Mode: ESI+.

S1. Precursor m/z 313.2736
57.071=0.43 C4H9+
67.055=0.16 C5H7+
71.086=0.31 C5H11+
81.071=0.24 C6H9+
83.086=0.10 C6H11+
84.961=0.26
85.102=0.16 C6H13+
91.055=0.55 C7H7+
95.086=0.24 C7H11+
97.102=0.12 C7H13+
109.102=0.17 C8H13+
149.024=0.19
174.901=0.12
192.912=0.26
210.921=0.11
248.901=0.40
266.912=0.14
313.274=1.00 C19H37O3+ precursor
Call: A weak lead: MG 16:0, C19H38O4, [M+H-H2O]+. Retention time: 7.0 min.

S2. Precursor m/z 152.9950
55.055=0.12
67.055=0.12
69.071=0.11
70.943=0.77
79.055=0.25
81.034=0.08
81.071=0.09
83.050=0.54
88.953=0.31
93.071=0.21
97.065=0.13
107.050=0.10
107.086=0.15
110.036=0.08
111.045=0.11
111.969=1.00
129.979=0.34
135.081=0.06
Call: No confident formula. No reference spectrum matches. Retention time: 7.0 min.

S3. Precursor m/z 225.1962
55.055=0.10 C4H7+ (C9H18N2O lost)
61.041=0.15
67.055=0.10 C5H7+ (C8H18N2O lost)
81.071=0.08 C6H9+ (C7H16N2O lost)
83.086=0.16 C6H11+ (C7H14N2O lost)
95.086=0.12 C7H11+ (C6H14N2O lost)
100.113=0.33 C6H14N+ (C7H11NO lost)
109.102=0.06 C8H13+ (C5H12N2O lost)
125.016=0.13
126.019=0.15
143.118=0.11 C7H15N2O+ (C6H10 lost)
155.975=0.05
156.976=0.06
178.958=0.04
180.066=0.10
201.973=0.08
208.061=0.19
225.197=1.00 C13H25N2O+ precursor
Call: Likely Dicyclohexylurea, O=C(NC1CCCCC1)NC1CCCCC1 or a close isomer (C13H24N2O, [M+H]+). Retention time: 7.0 min.
Candidates for C13H24N2O [M+H]+, with the chance of each: Dicyclohexylurea, O=C(NC1CCCCC1)NC1CCCCC1: 46% | something else: 54%

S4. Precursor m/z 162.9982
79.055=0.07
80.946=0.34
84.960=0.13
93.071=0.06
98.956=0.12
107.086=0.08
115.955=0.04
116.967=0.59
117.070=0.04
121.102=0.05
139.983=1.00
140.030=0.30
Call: Reads as inorganic or metal-containing ion. A better scan would help confirm this. Retention time: 7.0 min.

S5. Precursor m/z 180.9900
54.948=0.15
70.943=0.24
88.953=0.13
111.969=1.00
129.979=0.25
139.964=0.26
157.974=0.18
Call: Reads as inorganic or metal-containing ion. Retention time: 7.1 min.

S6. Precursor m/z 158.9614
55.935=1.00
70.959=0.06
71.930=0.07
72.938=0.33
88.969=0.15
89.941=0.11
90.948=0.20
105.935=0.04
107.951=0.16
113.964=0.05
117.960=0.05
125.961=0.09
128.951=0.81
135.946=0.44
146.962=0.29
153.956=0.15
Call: Reads as inorganic or metal-containing ion. Retention time: 7.1 min.

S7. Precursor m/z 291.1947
69.071=0.05 C5H9+
70.939=0.05
73.966=0.04
81.071=0.07 C6H9+
84.961=0.14
93.071=0.06 C7H9+ (C11H18O3 lost)
109.102=0.07 C8H13+ (C10H14O3 lost)
192.911=0.08
218.099=0.04
233.154=0.24 C15H21O2+ (C3H6O lost)
248.901=0.06
249.185=1.00 C16H25O2+ (C2H2O lost)
263.866=0.07
267.883=0.19
291.195=0.90 C18H27O3+ precursor
Call: Best ion formula, uncertain: C18H27O3+. This spectrum alone may not be enough to confirm it. Retention time: 7.1 min.

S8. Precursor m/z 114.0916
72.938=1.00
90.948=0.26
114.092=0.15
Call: Best ion formula, uncertain: C6H12NO+. Some main peaks are unassigned, so the spectrum may be mixed. Retention time: 7.1 min.

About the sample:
Species: Mus musculus
Acquired on: Q Exactive Plus
Health: healthy
Latitude and longitude as deposited: 35.19 N, 97.44 W
Extract: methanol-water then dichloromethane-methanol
Material: lung tissue
Treatment: uninfected control
Method: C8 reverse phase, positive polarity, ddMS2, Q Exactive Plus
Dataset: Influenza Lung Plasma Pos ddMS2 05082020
